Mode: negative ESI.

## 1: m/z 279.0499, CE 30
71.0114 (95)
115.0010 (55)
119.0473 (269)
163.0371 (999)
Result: Ion formula probably C13H11O7-. A better scan would help confirm this. Much of the strong signal is not assigned to this ion.

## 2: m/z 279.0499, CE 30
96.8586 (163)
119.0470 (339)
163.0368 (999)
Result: Ion formula probably C13H11O7-. A better scan would help confirm this. Much of the strong signal is not assigned to this ion.

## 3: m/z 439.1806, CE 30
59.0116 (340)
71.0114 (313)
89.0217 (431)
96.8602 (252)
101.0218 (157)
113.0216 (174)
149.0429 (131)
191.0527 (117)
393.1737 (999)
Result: Neutral losses: CH2O2 to 393.1737. Candidate ion formulas, none certain: C19H27N4O8-, score 0.08. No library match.

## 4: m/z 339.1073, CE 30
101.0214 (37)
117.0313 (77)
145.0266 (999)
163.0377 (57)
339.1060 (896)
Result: Ion formula probably C16H19O8-. Another ion of the same compound would help confirm this. Much of the strong signal is not assigned to this ion.

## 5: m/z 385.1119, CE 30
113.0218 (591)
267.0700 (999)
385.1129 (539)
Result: Ion formula probably C17H21O10-. (p = 0.81).
Peak assignments: 267.0700 C9H15O9-; 385.1129 precursor

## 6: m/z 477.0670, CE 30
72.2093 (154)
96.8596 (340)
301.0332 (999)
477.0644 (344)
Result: [M-H]- of C21H18O13: Quercetin-3-O-glucuronide, O=C(O)C1OC(Oc2c(-c3ccc(O)c(O)c3)oc3cc(O)cc(O)c3c2=O)C(O)C(O)C1O, or an isomer much like it. A better scan would help confirm this. (p = 0.93).
Peak assignments: 301.0332 C15H9O7-; 477.0644 precursor
Possible structures for C21H18O13 [M-H]- (probability): Quercetin-3-O-glucuronide, O=C(O)C1OC(Oc2c(-c3ccc(O)c(O)c3)oc3cc(O)cc(O)c3c2=O)C(O)C(O)C1O, p=0.30; quercetin-3'-glucuronide, O=C(O)C1OC(Oc2cc(-c3oc4cc(O)cc(O)c4c(=O)c3O)ccc2O)C(O)C(O)C1O, p=0.04; none of these, p=0.66

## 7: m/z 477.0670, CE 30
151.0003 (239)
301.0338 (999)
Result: Tentatively Quercetin 7-glucuronide, O=C(O)C1OC(Oc2cc(O)c3c(=O)c(O)c(-c4ccc(O)c(O)c4)oc3c2)C(O)C(O)C1O or a related isomer (C21H18O13, [M-H]-). Class: Flavonoids. (p = 0.52).
Peak assignments: 301.0338 C15H9O7-
Possible structures for C21H18O13 [M-H]- (probability): Quercetin 7-glucuronide, O=C(O)C1OC(Oc2cc(O)c3c(=O)c(O)c(-c4ccc(O)c(O)c4)oc3c2)C(O)C(O)C1O, p=0.07; Quercetin-3-O-glucuronide, O=C(O)C1OC(Oc2c(-c3ccc(O)c(O)c3)oc3cc(O)cc(O)c3c2=O)C(O)C(O)C1O, p=0.05; Quercetin-4'-glucuronide, O=C(O)C1OC(Oc2ccc(-c3oc4cc(O)cc(O)c4c(=O)c3O)cc2O)C(O)C(O)C1O, p=0.04; quercetin-3'-glucuronide, O=C(O)C1OC(Oc2cc(-c3oc4cc(O)cc(O)c4c(=O)c3O)ccc2O)C(O)C(O)C1O, p=0.03; none of these, p=0.81

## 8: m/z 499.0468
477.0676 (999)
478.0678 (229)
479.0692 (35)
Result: Ion formula C21H16NaO13-; adduct and structure open. Another ion of the same compound would help confirm this. Much of the strong signal is not assigned to this ion.

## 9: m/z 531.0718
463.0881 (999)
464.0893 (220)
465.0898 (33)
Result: Ion formula probably C22H20NaO14-. Another ion of the same compound would help confirm this.

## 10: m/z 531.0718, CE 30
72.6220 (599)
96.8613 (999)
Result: Ion formula probably C22H20NaO14-. Another ion of the same compound would help confirm this. Much of the strong signal is not assigned to this ion.

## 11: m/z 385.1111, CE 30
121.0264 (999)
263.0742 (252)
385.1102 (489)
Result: Ion formula probably C17H21O10-. A better scan would help confirm this. Much of the strong signal is not assigned to this ion.

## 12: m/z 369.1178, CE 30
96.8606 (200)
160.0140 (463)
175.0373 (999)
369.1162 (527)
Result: C17H21O9-; most likely C17H22O9 as [M-H]-. No structure assigned. (p = 0.81).
Peak assignments: 175.0373 C10H7O3-; 369.1162 precursor
Possible structures for C17H22O9 [M-H]- (probability): COc1cc(C=CC(=O)OCC2OC(OC)C(O)C(O)C2O)ccc1O, p=0.47; none of these, p=0.53

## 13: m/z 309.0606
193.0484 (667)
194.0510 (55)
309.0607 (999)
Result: Ion formula C14H13O8-; adduct and structure open. Class: Cinnamic acids and derivatives. (p = 0.97).
Peak assignments: 193.0484 C10H9O4-; 309.0607 precursor

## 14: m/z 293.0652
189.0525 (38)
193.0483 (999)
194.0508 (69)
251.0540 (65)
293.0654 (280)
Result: Ion formula probably C14H13O7-. (p = 0.76).
Peak assignments: 193.0483 C10H9O4-; 251.0540 C12H11O6- (loss of C2H2O); 293.0654 precursor

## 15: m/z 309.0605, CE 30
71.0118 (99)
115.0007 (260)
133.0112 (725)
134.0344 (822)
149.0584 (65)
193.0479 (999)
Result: Ion formula C14H13O8-; adduct and structure open. A better scan would help confirm this. Much of the strong signal is not assigned to this ion.
